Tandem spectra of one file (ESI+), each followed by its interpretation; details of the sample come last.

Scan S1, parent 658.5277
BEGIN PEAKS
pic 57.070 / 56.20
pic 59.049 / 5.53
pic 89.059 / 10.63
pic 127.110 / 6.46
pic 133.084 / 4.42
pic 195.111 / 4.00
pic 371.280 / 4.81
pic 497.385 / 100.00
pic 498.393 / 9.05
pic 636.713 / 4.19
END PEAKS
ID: Ion formula probably C37H72NO8+. Elutes at 1000 s.
Peak formulas, by exact mass: m/z 57.070 C4H9+; m/z 59.049 C3H7O+; m/z 371.280 C21H39O5+; m/z 497.385 C29H53O6+ (C8H19NO2 lost)
Possible structures for C37H68O8 [M+NH4]+ (probability): CCCCC(CC)C(=O)OCC(COC(=O)C(CC)CCCC)(COC(=O)C(CC)CCCC)COC(=O)C(CC)CCCC: 19%; CC(C)CCCCC(=O)OCC(COC(=O)CCCCC(C)C)(COC(=O)CCCCC(C)C)COC(=O)CCCCC(C)C: 10%; [3-octanoyloxy-2,2-bis(octanoyloxymethyl)propyl] octanoate, CCCCCCCC(=O)OCC(COC(=O)CCCCCCC)(COC(=O)CCCCCCC)COC(=O)CCCCCCC: 5%; other: 66%

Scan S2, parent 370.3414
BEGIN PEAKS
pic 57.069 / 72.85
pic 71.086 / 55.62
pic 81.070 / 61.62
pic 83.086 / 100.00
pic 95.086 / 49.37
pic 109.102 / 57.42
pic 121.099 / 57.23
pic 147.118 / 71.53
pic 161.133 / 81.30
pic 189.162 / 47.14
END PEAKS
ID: Not annotated. Elutes at 1007 s.

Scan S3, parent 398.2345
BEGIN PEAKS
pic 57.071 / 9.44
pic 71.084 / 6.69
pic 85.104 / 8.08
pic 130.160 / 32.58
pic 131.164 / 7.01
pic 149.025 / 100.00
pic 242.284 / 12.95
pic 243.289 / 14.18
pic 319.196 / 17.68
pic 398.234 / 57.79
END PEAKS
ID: [M+H]+ of C24H31NO4; probably Diethylamino hydroxybenzoyl hexyl benzoate, CCCCCCOC(=O)c1ccccc1C(=O)c1ccc(N(CC)CC)cc1O or a near isomer. Class: Benzene and substituted derivatives. Elutes at 1011 s.
Peak formulas, by exact mass: m/z 57.071 C4H9+; m/z 130.160 C8H20N+; m/z 149.025 C8H5O3+; m/z 398.234 C24H32NO4+ precursor
Possible structures for C24H31NO4 [M+H]+ (probability): Diethylamino hydroxybenzoyl hexyl benzoate, CCCCCCOC(=O)c1ccccc1C(=O)c1ccc(N(CC)CC)cc1O: 36%; hexyl 2-[3-(diethylamino)-2-hydroxybenzoyl]benzoate, CCCCCCOC(=O)c1ccccc1C(=O)c1cccc(N(CC)CC)c1O: 6%; other: 58%

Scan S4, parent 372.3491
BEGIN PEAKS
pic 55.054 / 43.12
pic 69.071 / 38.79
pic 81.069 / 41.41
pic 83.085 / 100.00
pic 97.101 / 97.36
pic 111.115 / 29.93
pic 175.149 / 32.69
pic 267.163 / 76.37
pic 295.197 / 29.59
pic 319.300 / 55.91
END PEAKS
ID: Ion formula probably C22H46NO3+. Elutes at 1013 s.
Peak formulas, by exact mass: m/z 55.054 C4H7+; m/z 69.071 C5H9+; m/z 81.069 C6H9+; m/z 83.085 C6H11+; m/z 97.101 C7H13+; m/z 175.149 C13H19+ (C9H27NO3 lost); m/z 319.300 C22H39O+ (2 H2O + NH3 lost)

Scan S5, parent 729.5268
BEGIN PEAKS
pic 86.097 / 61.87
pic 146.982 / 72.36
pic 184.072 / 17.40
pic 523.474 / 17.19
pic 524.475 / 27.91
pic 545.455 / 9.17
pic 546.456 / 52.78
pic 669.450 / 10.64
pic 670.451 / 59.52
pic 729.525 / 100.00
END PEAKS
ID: Tentatively the lipid PC 30:0 (C38H76NO8P, [M+Na]+). What was isolated is the M+1 isotope of that ion. Elutes at 1016 s.

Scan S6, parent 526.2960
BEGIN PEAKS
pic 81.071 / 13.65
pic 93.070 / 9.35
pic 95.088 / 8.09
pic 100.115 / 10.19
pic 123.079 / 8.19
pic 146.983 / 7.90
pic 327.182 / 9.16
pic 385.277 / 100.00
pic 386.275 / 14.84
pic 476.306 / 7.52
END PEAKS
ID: Ion formula probably C27H45NO7P+. Class: Glycerophospholipids. Elutes at 1020 s.
Peak formulas, by exact mass: m/z 81.071 C6H9+; m/z 93.070 C7H9+; m/z 123.079 C8H11O+; m/z 385.277 C25H37O3+ (C2H8NO4P lost)

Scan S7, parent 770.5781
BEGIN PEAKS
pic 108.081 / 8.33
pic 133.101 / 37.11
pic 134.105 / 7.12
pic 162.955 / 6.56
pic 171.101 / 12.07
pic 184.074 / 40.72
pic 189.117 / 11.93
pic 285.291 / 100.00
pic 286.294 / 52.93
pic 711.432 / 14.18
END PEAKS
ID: Unassigned. Elutes at 1028 s.

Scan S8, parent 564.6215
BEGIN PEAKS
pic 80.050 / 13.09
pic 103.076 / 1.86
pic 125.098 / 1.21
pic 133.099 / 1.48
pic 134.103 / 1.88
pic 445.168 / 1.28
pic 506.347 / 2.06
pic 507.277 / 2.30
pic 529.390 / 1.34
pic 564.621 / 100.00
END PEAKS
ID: No confident match or formula. Elutes at 1033 s.

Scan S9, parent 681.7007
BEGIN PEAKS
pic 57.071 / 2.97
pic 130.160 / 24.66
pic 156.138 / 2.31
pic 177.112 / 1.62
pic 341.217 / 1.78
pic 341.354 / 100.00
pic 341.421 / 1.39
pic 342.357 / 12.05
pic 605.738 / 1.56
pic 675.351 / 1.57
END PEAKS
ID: Ion formula probably C42H89N4O2+. This ion alone may not settle the call. Elutes at 1038 s.
Peak formulas, by exact mass: m/z 130.160 C8H20N+; m/z 341.354 C21H45N2O+

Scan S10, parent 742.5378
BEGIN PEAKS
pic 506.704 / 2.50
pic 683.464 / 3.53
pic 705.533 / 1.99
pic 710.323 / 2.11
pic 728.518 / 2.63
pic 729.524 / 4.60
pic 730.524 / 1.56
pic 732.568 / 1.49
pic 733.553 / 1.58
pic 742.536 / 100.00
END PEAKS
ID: Tentatively the lipid PC 31:0 (C39H78NO8P, [M+Na]+). Elutes at 1040 s.
Peak formulas, by exact mass: m/z 683.464 C36H69NaO8P+ (C3H9N lost); m/z 728.518 C38H76NNaO8P+ (CH2 lost); m/z 742.536 C39H78NNaO8P+ precursor

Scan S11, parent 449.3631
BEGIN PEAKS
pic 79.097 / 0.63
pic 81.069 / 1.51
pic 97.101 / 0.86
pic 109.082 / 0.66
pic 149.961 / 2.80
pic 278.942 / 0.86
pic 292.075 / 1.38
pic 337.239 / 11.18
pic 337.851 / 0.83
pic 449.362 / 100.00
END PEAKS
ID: Ranked ion formulas (unconfirmed): C28H49O4+, score 0.32. Elutes at 1044 s.

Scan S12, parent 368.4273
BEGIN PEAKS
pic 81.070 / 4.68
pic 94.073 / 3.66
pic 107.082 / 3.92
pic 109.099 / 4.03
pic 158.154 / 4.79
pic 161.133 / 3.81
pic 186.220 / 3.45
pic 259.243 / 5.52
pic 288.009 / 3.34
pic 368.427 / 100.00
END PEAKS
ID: Unassigned. Elutes at 1044 s.

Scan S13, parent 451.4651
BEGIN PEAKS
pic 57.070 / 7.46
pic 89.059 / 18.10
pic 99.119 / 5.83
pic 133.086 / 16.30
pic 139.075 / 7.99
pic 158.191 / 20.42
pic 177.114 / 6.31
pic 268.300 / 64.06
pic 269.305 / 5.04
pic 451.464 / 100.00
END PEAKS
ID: Unassigned. Elutes at 1045 s.

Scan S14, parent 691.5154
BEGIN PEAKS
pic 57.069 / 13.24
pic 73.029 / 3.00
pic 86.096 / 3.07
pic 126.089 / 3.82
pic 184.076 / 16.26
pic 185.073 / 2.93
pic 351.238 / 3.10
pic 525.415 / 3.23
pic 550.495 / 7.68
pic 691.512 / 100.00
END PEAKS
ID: Neutral losses: C2H8NO4P to 550.495. Elutes at 1045 s.

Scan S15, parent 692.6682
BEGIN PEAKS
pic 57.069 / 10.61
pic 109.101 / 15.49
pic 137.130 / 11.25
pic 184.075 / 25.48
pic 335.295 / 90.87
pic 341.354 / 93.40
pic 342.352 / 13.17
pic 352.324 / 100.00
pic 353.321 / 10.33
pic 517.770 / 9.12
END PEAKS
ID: Ranked ion formulas (unconfirmed): C43H86N3O3+, score 0.44. Elutes at 1053 s.

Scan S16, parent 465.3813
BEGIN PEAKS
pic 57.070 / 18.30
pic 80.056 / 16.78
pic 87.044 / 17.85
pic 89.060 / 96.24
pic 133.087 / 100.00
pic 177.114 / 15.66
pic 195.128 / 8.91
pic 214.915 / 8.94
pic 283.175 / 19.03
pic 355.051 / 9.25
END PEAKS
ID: Ion formula probably C25H53O7+. This ion alone may not settle the call. Elutes at 1066 s.
Peak formulas, by exact mass: m/z 57.070 C4H9+; m/z 87.044 C4H7O2+; m/z 283.175 C12H27O7+ (C13H26 lost)

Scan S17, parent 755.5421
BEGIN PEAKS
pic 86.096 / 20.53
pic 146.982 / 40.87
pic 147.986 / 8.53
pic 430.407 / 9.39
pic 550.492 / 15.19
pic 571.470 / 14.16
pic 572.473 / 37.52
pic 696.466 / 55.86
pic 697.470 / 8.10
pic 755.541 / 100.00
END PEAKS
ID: Neutral losses: C3H9N to 696.466. Elutes at 1074 s.

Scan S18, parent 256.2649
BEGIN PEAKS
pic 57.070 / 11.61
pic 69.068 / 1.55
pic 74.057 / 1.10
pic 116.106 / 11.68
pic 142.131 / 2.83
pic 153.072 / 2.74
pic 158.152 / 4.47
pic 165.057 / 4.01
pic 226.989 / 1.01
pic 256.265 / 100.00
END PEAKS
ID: Ion C16H34NO+, likely [M+H]+ of C16H33NO; structure open. Elutes at 1078 s.
Peak formulas, by exact mass: m/z 57.070 C4H9+ (C12H25NO lost); m/z 116.106 C6H14NO+ (C10H20 lost); m/z 256.265 C16H34NO+ precursor
Possible structures for C16H33NO [M+H]+ (probability): N-heptyl-7-methyloctanamide, CCCCCCCNC(=O)CCCCCC(C)C: 32%; N-decyl-4-methylpentanamide, CCCCCCCCCCNC(=O)CCC(C)C: 8%; 4-methyl-N-(8-methylnonyl)pentanamide, CC(C)CCCCCCCNC(=O)CCC(C)C: 4%; other: 56%

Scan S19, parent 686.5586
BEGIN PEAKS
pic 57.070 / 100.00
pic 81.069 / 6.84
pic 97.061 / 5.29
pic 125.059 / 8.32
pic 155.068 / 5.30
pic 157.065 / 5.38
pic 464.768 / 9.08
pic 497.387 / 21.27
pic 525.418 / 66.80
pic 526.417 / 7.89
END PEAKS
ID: Ion formula probably C39H76NO8+. Elutes at 1083 s.
Peak formulas, by exact mass: m/z 57.070 C4H9+; m/z 81.069 C6H9+; m/z 125.059 C7H9O2+; m/z 157.065 C11H9O+; m/z 497.387 C29H53O6+ (C10H23NO2 lost); m/z 525.418 C31H57O6+ (C8H19NO2 lost)

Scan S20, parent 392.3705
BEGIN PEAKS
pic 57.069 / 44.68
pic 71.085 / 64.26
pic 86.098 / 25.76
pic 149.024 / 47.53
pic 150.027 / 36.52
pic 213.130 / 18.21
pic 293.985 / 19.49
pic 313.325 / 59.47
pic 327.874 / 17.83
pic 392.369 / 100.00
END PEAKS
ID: Unknown. Elutes at 1084 s.

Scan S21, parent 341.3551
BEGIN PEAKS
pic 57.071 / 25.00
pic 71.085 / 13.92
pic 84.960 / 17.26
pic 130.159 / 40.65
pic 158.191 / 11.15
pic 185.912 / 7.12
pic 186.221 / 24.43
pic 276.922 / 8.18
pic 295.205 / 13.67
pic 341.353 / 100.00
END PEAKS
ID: Ion formula probably C21H45N2O+. Elutes at 1085 s.
Peak formulas, by exact mass: m/z 57.071 C4H9+; m/z 71.085 C5H11+; m/z 130.159 C8H20N+; m/z 158.191 C10H24N+ (C11H21NO lost); m/z 186.221 C12H28N+ (C9H17NO lost); m/z 341.353 C21H45N2O+ precursor
Possible structures for C21H44N2O [M+H]+ (probability): 1-dodecyl-3-(2,2,3,3-tetramethylbutyl)urea, CCCCCCCCCCCCNC(=O)NCC(C)(C)C(C)(C)C: 18%; 1-dodecyl-3-octylurea, CCCCCCCCCCCCNC(=O)NCCCCCCCC: 8%; other: 74%

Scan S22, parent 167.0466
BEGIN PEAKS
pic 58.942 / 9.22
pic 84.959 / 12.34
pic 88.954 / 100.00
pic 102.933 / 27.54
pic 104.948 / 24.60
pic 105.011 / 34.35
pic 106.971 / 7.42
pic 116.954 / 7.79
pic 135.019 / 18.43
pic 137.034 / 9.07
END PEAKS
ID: Neutral losses: CH4O to 135.019. Elutes at 1098 s.

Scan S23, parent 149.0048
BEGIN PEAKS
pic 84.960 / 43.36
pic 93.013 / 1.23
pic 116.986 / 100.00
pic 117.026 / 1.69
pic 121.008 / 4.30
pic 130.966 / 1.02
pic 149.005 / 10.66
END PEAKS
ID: Reads as inorganic or metal-containing ion. Elutes at 1118 s.

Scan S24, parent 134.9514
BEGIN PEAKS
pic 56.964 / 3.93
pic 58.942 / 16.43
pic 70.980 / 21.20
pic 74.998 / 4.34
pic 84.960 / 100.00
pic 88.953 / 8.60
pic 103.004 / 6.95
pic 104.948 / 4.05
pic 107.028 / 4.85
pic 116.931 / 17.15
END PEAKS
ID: Reads as inorganic or metal-containing ion. Elutes at 1128 s.

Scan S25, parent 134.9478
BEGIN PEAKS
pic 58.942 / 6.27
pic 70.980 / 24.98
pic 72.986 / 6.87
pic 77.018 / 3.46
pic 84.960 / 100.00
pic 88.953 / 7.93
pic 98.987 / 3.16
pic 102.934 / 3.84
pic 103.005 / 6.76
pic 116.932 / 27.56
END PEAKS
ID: Reads as inorganic or metal-containing ion. Elutes at 1137 s.

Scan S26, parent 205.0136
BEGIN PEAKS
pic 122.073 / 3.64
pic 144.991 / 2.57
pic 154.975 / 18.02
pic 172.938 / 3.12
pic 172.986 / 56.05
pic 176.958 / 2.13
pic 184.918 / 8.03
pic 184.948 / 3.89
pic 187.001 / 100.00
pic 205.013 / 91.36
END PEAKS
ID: Ranked ion formulas (unconfirmed): C6H6KN4O2+, score 0.33. Neutral losses: CH4O to 172.986. Elutes at 1146 s.

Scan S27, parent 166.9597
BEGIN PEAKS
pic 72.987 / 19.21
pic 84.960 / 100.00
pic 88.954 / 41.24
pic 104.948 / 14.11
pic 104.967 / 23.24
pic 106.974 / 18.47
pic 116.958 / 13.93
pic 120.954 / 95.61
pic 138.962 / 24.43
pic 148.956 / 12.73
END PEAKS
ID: Reads as inorganic or metal-containing ion. Elutes at 1175 s.

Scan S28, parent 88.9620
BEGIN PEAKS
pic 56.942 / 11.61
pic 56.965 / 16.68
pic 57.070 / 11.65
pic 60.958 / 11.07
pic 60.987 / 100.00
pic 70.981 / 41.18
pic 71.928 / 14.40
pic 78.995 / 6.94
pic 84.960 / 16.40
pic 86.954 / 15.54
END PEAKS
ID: Reads as inorganic or metal-containing ion. Elutes at 1244 s.

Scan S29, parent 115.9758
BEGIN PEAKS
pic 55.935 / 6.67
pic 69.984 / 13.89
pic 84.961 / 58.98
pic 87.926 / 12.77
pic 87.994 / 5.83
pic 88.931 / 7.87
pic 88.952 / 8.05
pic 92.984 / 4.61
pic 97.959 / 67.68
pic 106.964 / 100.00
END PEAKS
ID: Reads as inorganic or metal-containing ion. Elutes at 1266 s.

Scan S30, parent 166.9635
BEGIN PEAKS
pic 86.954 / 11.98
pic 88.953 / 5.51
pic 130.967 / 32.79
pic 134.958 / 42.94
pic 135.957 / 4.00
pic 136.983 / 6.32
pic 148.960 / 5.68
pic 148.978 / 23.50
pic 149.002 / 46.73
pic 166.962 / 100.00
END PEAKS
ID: Reads as inorganic or metal-containing ion. Elutes at 1267 s.

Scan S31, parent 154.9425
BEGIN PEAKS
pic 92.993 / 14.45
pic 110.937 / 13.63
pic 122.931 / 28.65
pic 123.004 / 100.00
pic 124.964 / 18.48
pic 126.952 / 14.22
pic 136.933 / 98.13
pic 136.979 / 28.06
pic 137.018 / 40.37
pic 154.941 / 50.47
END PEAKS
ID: Reads as inorganic or metal-containing ion. This scan alone may not settle the call. Elutes at 1288 s.

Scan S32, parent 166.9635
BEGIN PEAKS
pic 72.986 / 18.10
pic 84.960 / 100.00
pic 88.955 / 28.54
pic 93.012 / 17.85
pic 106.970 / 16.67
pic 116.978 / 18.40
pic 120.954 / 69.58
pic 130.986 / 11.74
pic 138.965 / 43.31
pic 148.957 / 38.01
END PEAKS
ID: Reads as inorganic or metal-containing ion. Elutes at 1311 s.

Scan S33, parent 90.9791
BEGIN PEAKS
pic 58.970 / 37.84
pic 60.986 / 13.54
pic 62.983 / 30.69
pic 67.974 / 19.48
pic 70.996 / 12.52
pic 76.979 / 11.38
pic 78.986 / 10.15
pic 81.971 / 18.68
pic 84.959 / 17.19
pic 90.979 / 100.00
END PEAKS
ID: Reads as inorganic or metal-containing ion. Elutes at 1329 s.

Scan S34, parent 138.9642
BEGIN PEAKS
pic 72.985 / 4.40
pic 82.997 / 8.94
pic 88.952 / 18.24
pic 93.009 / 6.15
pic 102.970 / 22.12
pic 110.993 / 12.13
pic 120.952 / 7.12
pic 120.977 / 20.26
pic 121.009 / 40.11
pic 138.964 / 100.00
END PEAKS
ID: Reads as inorganic or metal-containing ion. This scan alone may not settle the call. Elutes at 1364 s.

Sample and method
Source: Mus musculus
Mass spectrometer: 6545 Q-TOF LC/MS
Latitude and longitude as deposited: 40.00 N, 83.02 W
Health: healthy
Material: bronchoalveolar lavage fluid
Treatment: untreated control
Extract: chloroform-methanol-water (1:3:1)
Title: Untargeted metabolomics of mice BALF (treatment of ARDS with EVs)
